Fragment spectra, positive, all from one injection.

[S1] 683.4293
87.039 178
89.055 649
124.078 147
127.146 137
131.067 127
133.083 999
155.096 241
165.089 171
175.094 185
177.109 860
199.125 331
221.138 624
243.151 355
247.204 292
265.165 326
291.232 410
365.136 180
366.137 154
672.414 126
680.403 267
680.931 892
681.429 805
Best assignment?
By mass alone: 127.146 C9H19+. It comes off at 277 s.

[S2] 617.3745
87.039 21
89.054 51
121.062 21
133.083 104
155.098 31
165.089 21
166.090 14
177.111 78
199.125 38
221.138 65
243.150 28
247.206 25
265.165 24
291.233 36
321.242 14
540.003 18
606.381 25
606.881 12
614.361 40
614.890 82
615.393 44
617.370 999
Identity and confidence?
Best ion formula, uncertain: C28H57O14+. A better scan would help confirm this. It comes off at 278 s.

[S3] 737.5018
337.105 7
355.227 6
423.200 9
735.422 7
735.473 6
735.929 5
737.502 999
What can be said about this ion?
Best ion formula, uncertain: C36H74NaO13+. A better scan would help confirm this. It comes off at 279 s.

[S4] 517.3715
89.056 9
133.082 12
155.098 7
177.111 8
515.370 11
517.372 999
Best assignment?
Best ion formula, uncertain: C26H54NaO8+. A better scan would help confirm this. It comes off at 284 s.

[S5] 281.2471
83.080 186
95.081 156
97.096 298
111.113 326
125.129 144
133.096 168
135.115 312 C10H15+
139.109 139
147.114 154
151.106 197
161.131 261
165.121 143
169.122 144 C10H17O2+
179.143 182 C12H19O+
179.177 166 C13H23+
189.164 171
193.159 163 C13H21O+ (C5H12O lost)
221.228 143 C16H29+ (C2H4O2 lost)
245.223 483 C18H29+ (2 H2O lost)
263.237 999 C18H31O+ (H2O lost)
264.240 246
281.250 123
Identity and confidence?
Composition C18H33O2+; not identified further. A better scan would help confirm this. It comes off at 272 s.

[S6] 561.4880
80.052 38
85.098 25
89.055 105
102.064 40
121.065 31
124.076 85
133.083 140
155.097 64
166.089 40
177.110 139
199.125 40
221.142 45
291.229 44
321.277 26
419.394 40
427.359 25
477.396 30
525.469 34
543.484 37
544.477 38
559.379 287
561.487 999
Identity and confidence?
Best ion formula, uncertain: C36H65O4+. It comes off at 273 s.

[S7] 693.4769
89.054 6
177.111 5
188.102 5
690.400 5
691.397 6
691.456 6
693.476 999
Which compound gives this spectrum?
Best ion formula, uncertain: C34H70NaO12+. A better scan would help confirm this. It comes off at 279 s.

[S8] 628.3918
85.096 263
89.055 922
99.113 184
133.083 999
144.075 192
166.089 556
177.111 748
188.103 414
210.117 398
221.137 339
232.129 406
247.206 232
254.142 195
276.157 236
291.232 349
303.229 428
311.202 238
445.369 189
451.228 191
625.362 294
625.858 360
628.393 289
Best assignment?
By mass alone: 144.075 C5H10N3O2+. It comes off at 279 s.

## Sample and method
Species: Homo sapiens
Instrument: maXis
Run details: material: skin; clinical group: healthy
Data set: DrugMetabolism
